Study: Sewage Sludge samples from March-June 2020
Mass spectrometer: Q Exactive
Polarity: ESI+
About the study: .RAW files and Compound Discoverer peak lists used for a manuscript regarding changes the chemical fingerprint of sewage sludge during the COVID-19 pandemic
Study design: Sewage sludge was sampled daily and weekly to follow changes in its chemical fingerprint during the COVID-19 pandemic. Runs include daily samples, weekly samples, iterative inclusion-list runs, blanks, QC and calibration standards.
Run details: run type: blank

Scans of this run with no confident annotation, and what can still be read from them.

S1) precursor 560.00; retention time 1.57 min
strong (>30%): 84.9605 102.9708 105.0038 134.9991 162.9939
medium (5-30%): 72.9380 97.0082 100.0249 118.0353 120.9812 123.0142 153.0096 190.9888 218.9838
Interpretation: Reads as inorganic or metal-containing ion. A better scan would help confirm this.

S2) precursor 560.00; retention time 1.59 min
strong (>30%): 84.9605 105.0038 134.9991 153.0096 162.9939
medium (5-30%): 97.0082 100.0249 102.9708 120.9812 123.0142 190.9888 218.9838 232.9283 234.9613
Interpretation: Reads as inorganic or metal-containing ion. A better scan would help confirm this.

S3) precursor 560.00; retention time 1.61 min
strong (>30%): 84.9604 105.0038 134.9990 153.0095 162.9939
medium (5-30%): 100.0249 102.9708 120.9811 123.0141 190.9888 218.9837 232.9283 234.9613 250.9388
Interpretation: Reads as inorganic or metal-containing ion. A better scan would help confirm this.

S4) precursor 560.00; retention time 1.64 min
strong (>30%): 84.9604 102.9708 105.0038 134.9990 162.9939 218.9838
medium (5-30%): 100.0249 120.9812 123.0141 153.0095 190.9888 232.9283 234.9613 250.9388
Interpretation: Reads as inorganic or metal-containing ion. A better scan would help confirm this.

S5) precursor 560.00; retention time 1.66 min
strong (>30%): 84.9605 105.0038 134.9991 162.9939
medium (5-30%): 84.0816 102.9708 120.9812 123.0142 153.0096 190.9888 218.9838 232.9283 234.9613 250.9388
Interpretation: Reads as inorganic or metal-containing ion. A better scan would help confirm this.

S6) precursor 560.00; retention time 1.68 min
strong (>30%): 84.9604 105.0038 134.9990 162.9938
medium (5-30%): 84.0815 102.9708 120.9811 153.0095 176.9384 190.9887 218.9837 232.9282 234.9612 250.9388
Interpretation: Reads as inorganic or metal-containing ion. A better scan would help confirm this.

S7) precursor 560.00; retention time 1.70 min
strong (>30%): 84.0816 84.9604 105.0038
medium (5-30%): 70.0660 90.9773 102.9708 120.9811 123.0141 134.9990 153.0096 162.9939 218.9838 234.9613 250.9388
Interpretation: Reads as inorganic or metal-containing ion. A better scan would help confirm this.

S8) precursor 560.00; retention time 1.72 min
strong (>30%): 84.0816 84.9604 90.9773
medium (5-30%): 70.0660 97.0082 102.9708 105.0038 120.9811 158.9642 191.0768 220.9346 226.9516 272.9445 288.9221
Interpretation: Reads as inorganic or metal-containing ion. A better scan would help confirm this.

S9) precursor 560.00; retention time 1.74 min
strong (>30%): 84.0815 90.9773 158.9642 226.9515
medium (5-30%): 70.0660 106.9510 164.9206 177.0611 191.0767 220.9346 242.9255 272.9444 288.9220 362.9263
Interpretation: Reads as inorganic or metal-containing ion.

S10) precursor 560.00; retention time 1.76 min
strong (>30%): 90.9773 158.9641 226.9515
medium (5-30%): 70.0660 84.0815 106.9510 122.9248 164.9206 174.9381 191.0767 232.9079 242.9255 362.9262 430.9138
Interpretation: Reads as inorganic or metal-containing ion.

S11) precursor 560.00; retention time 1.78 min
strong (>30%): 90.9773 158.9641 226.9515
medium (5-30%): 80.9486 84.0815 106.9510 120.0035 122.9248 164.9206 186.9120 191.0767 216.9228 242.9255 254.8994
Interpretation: Reads as inorganic or metal-containing ion.

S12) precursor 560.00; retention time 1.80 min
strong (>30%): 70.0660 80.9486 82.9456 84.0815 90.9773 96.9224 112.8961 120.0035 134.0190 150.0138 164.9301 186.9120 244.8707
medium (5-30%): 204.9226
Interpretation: Reads as inorganic or metal-containing ion. A better scan would help confirm this.

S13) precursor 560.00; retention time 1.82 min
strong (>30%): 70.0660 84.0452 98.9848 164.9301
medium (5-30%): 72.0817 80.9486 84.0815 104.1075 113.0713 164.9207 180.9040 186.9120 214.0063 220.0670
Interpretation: Reads as inorganic or metal-containing ion. A better scan would help confirm this.

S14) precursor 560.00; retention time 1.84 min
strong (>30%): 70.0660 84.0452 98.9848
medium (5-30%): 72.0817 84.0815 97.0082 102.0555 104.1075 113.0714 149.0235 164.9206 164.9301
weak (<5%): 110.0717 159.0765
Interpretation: Reads as inorganic or metal-containing ion. A better scan would help confirm this.

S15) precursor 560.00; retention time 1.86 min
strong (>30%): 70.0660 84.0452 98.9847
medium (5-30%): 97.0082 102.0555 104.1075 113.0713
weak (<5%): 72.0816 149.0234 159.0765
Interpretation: Reads as inorganic or metal-containing ion. A better scan would help confirm this.
